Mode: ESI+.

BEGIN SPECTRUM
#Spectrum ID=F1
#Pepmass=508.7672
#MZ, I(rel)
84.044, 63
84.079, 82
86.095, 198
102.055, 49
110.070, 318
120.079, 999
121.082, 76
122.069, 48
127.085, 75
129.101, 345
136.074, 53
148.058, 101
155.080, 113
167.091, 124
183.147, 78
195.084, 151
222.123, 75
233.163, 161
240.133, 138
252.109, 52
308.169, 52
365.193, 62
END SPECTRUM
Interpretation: Small ions: 155.080 C7H11N2O2+, 84.044 C4H6NO+. Retention time: 3.4 min.

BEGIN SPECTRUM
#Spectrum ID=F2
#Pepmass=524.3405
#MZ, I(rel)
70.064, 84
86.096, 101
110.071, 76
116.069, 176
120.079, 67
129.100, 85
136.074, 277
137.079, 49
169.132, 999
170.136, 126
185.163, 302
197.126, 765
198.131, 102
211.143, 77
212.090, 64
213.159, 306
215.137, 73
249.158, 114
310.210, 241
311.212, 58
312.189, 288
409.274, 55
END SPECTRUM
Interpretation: Small ions: 110.071 C5H8N3+, 86.096 C5H12N+, 70.064 C4H8N+. Retention time: 3.4 min.

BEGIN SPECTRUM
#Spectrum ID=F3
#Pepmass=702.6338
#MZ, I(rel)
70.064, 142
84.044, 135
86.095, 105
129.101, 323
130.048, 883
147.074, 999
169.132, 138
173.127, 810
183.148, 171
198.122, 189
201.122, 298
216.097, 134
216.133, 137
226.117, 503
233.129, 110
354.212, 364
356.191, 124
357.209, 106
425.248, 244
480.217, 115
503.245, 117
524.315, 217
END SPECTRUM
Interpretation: Small ions: 86.095 C5H12N+, 84.044 C4H6NO+. Retention time: 3.4 min.

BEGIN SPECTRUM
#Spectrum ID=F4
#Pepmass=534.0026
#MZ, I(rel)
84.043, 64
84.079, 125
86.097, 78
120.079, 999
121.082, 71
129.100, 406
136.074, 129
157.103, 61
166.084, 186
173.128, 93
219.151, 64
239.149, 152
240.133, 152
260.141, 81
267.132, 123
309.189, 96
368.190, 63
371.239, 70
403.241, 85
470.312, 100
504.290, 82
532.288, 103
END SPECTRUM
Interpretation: Small ions: 173.128 C8H17N2O2+, 86.097 C5H12N+. Retention time: 3.4 min.

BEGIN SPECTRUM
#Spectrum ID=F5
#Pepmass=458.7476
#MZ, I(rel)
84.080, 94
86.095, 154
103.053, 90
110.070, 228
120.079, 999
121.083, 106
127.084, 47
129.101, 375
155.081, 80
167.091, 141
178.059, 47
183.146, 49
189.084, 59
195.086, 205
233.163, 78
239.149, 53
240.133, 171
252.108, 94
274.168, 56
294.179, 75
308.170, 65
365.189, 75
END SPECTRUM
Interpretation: Small ions: 155.081 C7H11N2O2+, 110.070 C5H8N3+, 84.080 C5H10N+. Often a marker: 110.070 (histidine immonium); isomers are possible. Retention time: 3.5 min.

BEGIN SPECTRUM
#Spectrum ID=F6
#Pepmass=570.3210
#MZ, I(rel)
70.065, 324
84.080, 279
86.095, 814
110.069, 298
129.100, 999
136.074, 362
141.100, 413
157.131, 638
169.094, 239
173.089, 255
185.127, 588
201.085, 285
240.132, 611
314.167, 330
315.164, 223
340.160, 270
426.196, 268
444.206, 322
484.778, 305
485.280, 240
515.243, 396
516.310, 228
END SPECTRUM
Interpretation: Small ions: 86.095 C5H12N+, 84.080 C5H10N+, 70.065 C4H8N+. Often a marker: 86.095 (leucine or isoleucine immonium), 84.080 (lysine or pipecolate immonium), 70.065 (proline immonium); isomers are possible. Retention time: 3.5 min.

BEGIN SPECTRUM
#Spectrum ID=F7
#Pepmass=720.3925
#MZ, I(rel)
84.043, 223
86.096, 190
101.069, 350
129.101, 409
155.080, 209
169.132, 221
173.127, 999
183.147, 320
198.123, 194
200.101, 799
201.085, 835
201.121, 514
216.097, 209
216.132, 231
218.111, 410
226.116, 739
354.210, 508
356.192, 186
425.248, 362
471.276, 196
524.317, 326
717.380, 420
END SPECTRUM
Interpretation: Small ions: 86.096 C5H12N+, 84.043 C4H6NO+. Often a marker: 86.096 (leucine or isoleucine immonium), 84.043 (glutamate or glutamine fragment); isomers are possible. Retention time: 3.5 min.

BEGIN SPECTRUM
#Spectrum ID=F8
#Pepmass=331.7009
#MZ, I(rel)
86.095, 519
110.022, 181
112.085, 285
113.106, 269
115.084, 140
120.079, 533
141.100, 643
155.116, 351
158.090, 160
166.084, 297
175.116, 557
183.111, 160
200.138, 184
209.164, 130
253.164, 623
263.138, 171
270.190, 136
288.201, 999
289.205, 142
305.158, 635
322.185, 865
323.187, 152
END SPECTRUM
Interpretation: Small ions: 86.095 C5H12N+. Often a marker: 86.095 (leucine or isoleucine immonium); isomers are possible. Retention time: 3.5 min.

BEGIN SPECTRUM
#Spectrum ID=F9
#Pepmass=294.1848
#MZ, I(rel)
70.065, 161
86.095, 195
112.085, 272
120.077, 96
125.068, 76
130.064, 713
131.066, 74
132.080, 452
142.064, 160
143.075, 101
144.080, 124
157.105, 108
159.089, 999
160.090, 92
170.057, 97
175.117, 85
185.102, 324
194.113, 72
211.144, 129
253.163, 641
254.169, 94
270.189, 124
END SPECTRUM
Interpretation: Small ions: 144.080 C10H10N+, 142.064 C10H8N+, 132.080 C9H10N+, 70.065 C4H8N+. Often a marker: 70.065 (proline immonium); isomers are possible. Retention time: 3.5 min.

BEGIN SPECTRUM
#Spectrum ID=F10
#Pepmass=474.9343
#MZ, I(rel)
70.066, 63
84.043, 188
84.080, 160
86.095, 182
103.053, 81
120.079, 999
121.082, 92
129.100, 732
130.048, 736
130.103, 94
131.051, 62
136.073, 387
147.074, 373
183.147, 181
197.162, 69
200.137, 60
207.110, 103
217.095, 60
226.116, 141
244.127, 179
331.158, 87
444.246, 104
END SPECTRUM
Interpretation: Small ions: 84.080 C5H10N+. Often a marker: 84.080 (lysine or pipecolate immonium); isomers are possible. Retention time: 3.5 min.

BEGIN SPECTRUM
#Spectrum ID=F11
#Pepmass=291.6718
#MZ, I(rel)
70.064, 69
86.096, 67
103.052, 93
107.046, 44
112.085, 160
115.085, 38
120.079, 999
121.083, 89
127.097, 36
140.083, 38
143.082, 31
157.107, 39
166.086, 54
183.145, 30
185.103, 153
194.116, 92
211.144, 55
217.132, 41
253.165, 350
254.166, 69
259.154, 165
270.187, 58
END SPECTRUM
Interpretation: Small ions: 86.096 C5H12N+, 70.064 C4H8N+. Retention time: 3.6 min.

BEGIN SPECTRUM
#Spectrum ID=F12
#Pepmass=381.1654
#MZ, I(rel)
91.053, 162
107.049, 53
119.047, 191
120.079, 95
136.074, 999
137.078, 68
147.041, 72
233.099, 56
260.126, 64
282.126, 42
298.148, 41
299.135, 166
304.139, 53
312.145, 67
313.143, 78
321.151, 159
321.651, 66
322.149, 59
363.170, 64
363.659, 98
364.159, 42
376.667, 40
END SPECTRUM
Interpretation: Small ions: 107.049 C7H7O+, 91.053 C7H7+. Often a marker: 91.053 (benzyl or tropylium); isomers are possible. Retention time: 3.6 min.

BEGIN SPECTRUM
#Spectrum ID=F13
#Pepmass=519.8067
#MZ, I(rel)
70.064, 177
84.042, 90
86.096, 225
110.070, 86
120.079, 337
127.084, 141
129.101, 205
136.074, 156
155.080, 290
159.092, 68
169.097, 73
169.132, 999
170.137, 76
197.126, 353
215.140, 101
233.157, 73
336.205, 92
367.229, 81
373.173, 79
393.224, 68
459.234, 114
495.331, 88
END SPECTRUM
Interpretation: Small ions: 155.080 C7H11N2O2+, 86.096 C5H12N+. Often a marker: 86.096 (leucine or isoleucine immonium); isomers are possible. Retention time: 3.7 min.

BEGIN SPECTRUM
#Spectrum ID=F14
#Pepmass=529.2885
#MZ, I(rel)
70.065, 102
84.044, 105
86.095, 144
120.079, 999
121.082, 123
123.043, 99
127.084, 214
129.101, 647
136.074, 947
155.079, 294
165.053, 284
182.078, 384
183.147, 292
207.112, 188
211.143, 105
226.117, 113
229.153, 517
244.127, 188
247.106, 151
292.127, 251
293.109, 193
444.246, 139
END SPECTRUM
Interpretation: Small ions: 84.044 C4H6NO+, 70.065 C4H8N+. Retention time: 3.7 min.

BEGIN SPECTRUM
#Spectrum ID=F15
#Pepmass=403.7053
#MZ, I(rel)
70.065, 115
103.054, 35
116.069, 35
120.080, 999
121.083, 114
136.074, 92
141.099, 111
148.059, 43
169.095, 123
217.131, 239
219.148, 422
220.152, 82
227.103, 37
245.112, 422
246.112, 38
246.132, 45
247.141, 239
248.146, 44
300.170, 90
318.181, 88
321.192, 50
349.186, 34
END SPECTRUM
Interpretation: Small ions: 70.065 C4H8N+. Retention time: 3.7 min.

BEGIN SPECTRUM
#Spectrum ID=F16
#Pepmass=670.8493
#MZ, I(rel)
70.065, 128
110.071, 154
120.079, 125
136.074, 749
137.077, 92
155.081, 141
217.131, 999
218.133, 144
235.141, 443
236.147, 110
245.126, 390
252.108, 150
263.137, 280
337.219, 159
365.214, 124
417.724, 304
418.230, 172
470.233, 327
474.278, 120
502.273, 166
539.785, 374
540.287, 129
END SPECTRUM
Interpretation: Small ions: 155.081 C7H11N2O2+, 110.071 C5H8N3+, 70.065 C4H8N+. Often a marker: 110.071 (histidine immonium); isomers are possible. Retention time: 3.7 min.

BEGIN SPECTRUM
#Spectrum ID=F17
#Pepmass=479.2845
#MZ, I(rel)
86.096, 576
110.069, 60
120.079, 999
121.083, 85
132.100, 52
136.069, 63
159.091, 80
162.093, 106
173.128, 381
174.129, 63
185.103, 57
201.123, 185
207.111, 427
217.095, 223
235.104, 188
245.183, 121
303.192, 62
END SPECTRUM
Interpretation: Small ions: 159.091 C10H11N2+, 86.096 C5H12N+. Often a marker: 86.096 (leucine or isoleucine immonium); isomers are possible. Retention time: 3.8 min.

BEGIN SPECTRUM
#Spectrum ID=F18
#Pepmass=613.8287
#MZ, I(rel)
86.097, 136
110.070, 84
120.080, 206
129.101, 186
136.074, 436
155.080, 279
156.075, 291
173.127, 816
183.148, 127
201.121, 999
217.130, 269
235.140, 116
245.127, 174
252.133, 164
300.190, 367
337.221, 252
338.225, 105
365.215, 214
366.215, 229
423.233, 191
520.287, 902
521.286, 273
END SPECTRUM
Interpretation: Small ions: 110.070 C5H8N3+. Retention time: 3.9 min.

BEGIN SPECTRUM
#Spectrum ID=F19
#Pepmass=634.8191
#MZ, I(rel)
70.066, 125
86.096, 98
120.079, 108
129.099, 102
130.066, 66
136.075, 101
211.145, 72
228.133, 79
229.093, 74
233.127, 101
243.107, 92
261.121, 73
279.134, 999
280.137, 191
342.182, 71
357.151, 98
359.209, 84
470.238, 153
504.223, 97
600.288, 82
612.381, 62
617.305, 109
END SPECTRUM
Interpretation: Small ions: 136.075 C8H10NO+, 86.096 C5H12N+. Retention time: 3.9 min.

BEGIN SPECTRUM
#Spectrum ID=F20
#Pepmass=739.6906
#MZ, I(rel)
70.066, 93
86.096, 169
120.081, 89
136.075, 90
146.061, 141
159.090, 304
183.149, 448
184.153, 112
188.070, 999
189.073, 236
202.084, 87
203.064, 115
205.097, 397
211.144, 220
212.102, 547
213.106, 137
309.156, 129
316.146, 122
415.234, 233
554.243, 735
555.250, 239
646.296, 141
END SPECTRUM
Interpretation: Small ions: 159.090 C10H11N2+, 136.075 C8H10NO+, 86.096 C5H12N+. Often a marker: 159.090 (tryptophan immonium), 86.096 (leucine or isoleucine immonium); isomers are possible. Retention time: 4.0 min.

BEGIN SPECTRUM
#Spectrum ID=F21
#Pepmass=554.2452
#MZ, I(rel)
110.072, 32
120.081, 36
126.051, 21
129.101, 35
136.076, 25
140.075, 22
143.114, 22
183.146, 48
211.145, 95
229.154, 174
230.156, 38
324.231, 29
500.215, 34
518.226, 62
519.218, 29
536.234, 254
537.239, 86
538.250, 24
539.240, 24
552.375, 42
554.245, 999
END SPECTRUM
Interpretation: Small ions: 129.101 C6H13N2O+. Ranked ion formulas (unconfirmed): C27H37N3NaO8+, score 0.09. Retention time: 4.0 min.

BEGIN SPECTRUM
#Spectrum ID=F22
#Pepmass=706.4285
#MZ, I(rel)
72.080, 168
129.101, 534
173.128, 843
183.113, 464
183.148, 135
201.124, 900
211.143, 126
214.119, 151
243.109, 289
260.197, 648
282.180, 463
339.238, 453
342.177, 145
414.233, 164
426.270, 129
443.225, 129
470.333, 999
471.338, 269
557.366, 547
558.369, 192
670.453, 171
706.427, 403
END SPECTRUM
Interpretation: Small ions: 129.101 C6H13N2O+, 72.080 C4H10N+. Retention time: 4.0 min.

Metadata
Source: Mus musculus
MS platform: impact
Study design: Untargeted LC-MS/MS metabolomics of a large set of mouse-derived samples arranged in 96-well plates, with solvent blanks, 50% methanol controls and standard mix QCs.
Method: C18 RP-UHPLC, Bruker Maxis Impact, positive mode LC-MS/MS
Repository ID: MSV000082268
